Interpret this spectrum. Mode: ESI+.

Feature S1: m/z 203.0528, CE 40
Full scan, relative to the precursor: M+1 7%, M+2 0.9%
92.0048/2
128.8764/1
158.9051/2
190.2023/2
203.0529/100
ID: Ion formula probably C6H12NaO6+. Retention 0.6 min.

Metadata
Species: Mus musculus
MS platform: Thermo Q Exactive HF hybrid Orbitrap
Genotype: wild type
Treatment: room temperature control 23 C
Time: 2 days
Method: positive mode, BEH C18
Material: brown adipose tissue
Study: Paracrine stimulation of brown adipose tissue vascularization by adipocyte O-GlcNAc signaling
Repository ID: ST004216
